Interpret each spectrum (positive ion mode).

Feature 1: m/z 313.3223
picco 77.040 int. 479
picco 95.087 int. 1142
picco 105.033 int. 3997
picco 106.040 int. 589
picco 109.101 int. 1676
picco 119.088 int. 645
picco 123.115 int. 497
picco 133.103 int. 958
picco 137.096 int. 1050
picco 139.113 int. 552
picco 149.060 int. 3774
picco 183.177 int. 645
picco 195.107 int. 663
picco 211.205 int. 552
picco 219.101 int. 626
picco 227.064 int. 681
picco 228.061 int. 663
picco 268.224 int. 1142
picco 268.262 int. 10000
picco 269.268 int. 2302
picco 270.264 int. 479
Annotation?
C19H41N2O+; most likely C19H40N2O as [M+H]+. No structure assigned. (p = 0.83). Eluted at 321 s.
Structure candidates for C19H40N2O [M+H]+, most likely first: N-[3-(dimethylamino)propyl]tetradecanamide, CCCCCCCCCCCCCC(=O)NCCCN(C)C 30%; N-[2-(dimethylamino)ethyl]pentadecanamide, CCCCCCCCCCCCCCC(=O)NCCN(C)C 4%; not listed 66%
Fragment ions: m/z 95.087 C7H11+; m/z 109.101 C8H13+; m/z 137.096 C9H13O+; m/z 211.205 C14H27O+; m/z 268.262 C17H34NO+

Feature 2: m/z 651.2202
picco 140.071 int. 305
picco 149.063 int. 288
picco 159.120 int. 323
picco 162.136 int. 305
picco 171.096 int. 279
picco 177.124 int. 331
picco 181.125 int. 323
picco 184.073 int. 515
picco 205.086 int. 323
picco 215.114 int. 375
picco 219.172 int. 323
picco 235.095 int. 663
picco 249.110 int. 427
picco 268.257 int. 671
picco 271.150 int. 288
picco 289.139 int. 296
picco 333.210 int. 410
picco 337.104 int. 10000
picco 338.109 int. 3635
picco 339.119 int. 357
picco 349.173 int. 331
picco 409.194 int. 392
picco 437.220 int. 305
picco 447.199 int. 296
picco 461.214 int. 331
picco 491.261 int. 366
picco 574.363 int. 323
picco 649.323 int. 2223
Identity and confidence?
Ion formula probably C36H36NaO10+. (p = 0.60). Eluted at 322 s.
Fragment ions: m/z 235.095 C11H16NaO4+; m/z 249.110 C12H18NaO4+; m/z 337.104 C18H18NaO5+

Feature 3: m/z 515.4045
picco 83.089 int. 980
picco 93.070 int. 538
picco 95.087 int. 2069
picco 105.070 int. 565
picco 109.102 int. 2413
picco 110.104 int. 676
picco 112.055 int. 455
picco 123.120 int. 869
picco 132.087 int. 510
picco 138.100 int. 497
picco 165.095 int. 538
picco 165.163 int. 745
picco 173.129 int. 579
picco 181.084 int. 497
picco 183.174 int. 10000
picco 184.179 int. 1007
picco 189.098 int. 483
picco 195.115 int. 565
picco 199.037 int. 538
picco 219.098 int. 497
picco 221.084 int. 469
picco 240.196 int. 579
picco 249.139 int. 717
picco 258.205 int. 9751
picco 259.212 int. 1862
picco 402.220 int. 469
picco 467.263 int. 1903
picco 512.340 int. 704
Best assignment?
Ion formula probably C28H55N2O6+. (p = 0.59). Eluted at 330 s.
Fragment ions: m/z 93.070 C7H9+; m/z 105.070 C8H9+; m/z 109.102 C8H13+; m/z 165.163 C12H21+; m/z 173.129 C8H17N2O2+; m/z 183.174 C12H23O+; m/z 219.098 C8H15N2O5+; m/z 240.196 C14H26NO2+; m/z 258.205 C14H28NO3+

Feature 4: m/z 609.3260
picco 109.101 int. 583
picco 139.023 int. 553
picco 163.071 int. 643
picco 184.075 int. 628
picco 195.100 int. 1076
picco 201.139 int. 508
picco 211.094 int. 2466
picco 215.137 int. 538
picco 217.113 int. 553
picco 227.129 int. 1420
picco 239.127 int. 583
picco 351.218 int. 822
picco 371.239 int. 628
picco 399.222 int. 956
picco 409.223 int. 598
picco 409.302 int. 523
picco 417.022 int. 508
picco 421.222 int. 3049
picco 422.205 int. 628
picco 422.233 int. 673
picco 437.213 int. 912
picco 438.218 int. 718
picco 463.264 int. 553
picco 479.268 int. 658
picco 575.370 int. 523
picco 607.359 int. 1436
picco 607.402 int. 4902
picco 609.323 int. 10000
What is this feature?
Ion formula probably C30H50NaO11+. This ion alone may not settle the call. (p = 0.78). Eluted at 333 s.
Fragment ions: m/z 109.101 C8H13+; m/z 139.023 C3H7O6+; m/z 211.094 C9H16NaO4+; m/z 227.129 C12H19O4+; m/z 351.218 C20H31O5+; m/z 371.239 C18H36NaO6+; m/z 399.222 C17H35O10+; m/z 409.223 C22H33O7+; m/z 422.233 C23H34O7+•; m/z 437.213 C21H34NaO8+; m/z 463.264 C24H40NaO7+; m/z 609.323 C30H50NaO11+ precursor

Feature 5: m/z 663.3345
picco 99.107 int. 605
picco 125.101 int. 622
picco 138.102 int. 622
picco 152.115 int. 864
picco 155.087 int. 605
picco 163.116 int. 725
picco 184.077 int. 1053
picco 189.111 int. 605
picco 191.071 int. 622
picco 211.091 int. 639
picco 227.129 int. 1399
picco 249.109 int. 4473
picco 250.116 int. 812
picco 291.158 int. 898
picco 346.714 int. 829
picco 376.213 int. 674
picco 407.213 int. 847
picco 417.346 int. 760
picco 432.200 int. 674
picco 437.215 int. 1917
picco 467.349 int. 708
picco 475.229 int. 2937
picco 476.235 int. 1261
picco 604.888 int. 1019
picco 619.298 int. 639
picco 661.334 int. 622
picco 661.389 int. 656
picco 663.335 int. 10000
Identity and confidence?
Ion formula probably C33H52NaO12+. This ion alone may not settle the call. Eluted at 334 s.

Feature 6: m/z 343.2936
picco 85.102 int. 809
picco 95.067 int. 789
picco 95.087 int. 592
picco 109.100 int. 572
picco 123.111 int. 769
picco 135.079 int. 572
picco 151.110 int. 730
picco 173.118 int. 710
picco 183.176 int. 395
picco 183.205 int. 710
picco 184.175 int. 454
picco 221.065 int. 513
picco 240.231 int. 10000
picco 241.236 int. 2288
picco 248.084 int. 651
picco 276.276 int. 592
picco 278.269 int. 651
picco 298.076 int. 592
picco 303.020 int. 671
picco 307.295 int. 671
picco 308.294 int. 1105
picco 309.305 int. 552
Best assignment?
Ion formula probably C19H39N2O3+. Likely class: Carboxylic acids and derivatives. (p = 0.71). Eluted at 337 s.
Fragment ions: m/z 85.102 C6H13+; m/z 109.100 C8H13+; m/z 240.231 C15H30NO+

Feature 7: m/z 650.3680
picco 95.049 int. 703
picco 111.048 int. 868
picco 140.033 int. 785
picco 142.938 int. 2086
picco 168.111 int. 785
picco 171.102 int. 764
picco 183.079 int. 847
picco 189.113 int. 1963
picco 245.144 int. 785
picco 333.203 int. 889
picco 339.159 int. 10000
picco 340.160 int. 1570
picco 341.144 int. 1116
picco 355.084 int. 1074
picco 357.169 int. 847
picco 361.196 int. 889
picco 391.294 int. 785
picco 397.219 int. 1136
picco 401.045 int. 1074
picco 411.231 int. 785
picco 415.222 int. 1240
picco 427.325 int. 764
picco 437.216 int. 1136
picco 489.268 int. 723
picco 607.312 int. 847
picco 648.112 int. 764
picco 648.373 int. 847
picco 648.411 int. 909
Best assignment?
Small ions: 95.049 C6H7O+. Formula: undetermined. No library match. Eluted at 344 s.

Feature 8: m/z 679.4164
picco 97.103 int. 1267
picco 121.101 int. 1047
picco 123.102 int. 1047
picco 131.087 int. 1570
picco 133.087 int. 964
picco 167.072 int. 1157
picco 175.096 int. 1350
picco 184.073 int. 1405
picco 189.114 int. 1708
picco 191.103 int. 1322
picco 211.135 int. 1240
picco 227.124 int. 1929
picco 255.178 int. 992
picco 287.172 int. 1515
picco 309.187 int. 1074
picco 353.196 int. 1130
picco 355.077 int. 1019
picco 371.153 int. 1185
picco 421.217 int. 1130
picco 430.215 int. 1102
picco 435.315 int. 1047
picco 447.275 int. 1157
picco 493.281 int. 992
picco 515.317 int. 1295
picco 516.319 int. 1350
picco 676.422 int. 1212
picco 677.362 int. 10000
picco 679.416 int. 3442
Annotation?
Small ions: 131.087 C10H11+, 121.101 C9H13+. Formula: undetermined. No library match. Eluted at 345 s.

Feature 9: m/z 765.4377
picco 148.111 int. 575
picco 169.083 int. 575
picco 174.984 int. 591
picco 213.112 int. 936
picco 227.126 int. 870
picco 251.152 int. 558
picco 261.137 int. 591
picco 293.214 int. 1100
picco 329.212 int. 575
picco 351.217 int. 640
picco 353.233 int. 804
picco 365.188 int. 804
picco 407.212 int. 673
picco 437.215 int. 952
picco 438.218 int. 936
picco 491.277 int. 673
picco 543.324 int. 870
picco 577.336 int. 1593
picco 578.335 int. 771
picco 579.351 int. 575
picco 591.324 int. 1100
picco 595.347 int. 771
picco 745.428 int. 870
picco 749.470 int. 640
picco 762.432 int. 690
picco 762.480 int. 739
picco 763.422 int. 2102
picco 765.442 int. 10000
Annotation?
Small ions: 148.111 C10H14N+. Formula: undetermined. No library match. Eluted at 349 s.

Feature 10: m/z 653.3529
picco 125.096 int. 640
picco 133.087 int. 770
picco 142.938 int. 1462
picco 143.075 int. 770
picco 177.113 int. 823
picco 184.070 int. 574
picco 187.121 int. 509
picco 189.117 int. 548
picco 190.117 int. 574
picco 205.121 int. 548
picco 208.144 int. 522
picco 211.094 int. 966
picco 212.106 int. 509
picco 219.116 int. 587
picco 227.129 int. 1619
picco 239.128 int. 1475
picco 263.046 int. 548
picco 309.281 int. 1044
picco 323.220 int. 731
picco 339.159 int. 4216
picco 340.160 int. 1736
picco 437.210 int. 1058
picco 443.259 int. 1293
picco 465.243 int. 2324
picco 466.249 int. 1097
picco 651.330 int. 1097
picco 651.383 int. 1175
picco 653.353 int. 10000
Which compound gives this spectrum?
Small ions: 125.096 C8H13O+. Formula: undetermined. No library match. Eluted at 359 s.

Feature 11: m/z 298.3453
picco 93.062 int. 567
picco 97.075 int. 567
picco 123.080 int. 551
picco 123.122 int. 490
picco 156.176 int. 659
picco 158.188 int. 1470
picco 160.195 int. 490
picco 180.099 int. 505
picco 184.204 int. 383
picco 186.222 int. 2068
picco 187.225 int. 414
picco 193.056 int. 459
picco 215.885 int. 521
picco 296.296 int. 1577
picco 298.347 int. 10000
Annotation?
The ion is C20H44N+. A better scan would help confirm this. Eluted at 365 s.

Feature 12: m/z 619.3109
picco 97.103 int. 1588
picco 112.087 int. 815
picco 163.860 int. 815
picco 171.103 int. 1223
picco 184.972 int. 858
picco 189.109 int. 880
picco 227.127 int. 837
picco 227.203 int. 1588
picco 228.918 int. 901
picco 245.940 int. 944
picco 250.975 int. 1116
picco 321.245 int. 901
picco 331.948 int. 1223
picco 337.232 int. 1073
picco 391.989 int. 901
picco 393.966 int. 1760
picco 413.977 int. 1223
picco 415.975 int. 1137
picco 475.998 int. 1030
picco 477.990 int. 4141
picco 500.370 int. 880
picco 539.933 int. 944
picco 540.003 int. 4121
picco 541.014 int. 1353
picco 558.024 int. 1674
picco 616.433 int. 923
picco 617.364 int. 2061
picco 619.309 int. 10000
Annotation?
Formula: undetermined. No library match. Eluted at 368 s.

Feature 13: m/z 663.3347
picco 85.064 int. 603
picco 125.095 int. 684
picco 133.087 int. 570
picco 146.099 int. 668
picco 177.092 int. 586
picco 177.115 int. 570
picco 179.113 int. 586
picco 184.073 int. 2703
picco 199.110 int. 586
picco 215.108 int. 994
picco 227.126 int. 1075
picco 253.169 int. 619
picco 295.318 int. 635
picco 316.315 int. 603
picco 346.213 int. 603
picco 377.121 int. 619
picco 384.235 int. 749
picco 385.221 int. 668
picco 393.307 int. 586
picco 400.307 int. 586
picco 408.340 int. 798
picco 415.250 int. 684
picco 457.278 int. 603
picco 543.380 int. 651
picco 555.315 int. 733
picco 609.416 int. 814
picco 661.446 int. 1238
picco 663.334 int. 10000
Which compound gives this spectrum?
Formula: undetermined. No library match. Eluted at 369 s.

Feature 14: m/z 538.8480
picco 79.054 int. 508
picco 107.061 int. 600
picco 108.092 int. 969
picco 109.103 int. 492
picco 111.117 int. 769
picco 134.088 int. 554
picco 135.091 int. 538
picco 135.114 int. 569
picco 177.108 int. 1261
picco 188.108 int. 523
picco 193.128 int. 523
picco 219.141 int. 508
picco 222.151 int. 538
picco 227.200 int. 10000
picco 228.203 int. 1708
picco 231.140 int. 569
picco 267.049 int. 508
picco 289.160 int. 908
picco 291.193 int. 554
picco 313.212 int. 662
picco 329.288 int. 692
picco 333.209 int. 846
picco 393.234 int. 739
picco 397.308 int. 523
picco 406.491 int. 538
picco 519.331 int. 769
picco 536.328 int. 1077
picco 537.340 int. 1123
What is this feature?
Small ions: 111.117 C8H15+, 79.054 C6H7+. Formula: undetermined. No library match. Eluted at 370 s.

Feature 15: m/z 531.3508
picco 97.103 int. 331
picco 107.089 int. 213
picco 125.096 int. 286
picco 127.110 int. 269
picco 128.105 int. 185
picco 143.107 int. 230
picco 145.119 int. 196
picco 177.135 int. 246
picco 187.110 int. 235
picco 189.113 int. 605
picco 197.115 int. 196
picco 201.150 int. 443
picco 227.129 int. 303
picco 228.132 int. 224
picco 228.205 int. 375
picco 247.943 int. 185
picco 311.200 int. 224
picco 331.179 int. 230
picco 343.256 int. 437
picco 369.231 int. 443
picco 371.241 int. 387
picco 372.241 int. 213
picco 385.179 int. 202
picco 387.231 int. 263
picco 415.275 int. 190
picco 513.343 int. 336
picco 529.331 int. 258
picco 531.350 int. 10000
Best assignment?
The ion is C28H51O9+. A better scan would help confirm this. Eluted at 376 s.

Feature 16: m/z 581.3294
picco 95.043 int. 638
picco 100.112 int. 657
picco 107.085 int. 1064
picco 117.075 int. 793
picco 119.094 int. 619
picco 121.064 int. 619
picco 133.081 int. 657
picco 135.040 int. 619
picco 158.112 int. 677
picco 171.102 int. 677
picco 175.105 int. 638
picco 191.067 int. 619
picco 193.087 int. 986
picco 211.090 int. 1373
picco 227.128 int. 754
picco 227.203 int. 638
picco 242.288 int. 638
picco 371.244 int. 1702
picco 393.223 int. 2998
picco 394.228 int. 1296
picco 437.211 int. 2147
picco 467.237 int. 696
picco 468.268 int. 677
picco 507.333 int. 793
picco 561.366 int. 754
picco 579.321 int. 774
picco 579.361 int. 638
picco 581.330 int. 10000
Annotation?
Ion formula probably C29H50NaO10+. A better scan would help confirm this. Eluted at 378 s.

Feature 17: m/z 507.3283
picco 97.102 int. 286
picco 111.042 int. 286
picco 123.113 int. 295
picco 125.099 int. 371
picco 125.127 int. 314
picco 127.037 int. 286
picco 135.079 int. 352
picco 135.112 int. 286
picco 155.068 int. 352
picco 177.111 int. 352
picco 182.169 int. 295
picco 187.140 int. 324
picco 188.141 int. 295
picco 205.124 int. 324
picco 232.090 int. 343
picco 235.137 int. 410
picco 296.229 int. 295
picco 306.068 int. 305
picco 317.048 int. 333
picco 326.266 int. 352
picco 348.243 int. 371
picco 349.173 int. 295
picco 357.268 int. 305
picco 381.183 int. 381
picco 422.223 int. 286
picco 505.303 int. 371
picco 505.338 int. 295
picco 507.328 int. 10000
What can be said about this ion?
Ion formula probably C27H48NaO7+. This ion alone may not settle the call. Eluted at 385 s.

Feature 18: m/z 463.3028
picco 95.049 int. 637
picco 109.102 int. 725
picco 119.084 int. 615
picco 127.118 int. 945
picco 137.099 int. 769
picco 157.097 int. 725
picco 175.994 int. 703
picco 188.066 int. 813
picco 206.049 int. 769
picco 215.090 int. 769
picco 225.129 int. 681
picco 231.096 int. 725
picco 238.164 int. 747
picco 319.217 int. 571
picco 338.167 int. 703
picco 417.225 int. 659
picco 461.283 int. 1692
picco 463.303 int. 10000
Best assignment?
Ion formula probably C25H44NaO6+. This ion alone may not settle the call. Eluted at 386 s.

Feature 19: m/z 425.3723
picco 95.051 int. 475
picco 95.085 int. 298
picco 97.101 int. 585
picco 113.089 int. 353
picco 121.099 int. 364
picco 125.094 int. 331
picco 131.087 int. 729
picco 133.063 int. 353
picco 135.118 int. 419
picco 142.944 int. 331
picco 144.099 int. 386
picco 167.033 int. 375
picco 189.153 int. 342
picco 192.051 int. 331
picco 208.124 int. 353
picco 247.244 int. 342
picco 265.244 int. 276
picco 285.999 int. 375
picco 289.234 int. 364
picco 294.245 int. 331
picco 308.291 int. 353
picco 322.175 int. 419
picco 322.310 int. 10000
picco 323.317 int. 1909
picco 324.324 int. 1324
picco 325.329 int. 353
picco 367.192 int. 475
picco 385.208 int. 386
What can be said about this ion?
[M+H]+ of C25H48N2O3; a weak lead is CCCCCCCCC=CCCCCCCCC(=O)NCCC[N+](C)(C)CC(=O)[O-] or something close to it. A better scan would help confirm this. (p = 0.51). Eluted at 388 s.
Structure candidates for C25H48N2O3 [M+H]+, most likely first: CCCCCCCCC=CCCCCCCCC(=O)NCCC[N+](C)(C)CC(=O)[O-] 51%; not listed 49%
Fragment ions: m/z 97.101 C7H13+; m/z 131.087 C10H11+; m/z 322.310 C21H40NO+

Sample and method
Species: Homo sapiens
MS platform: maXis
Clinical group: transplant recipients, chronic illness
Time: clinic visit
Extract: methanol 100%
Side: Left
Method: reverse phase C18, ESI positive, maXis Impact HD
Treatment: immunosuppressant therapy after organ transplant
Material: hand skin swab
Dataset: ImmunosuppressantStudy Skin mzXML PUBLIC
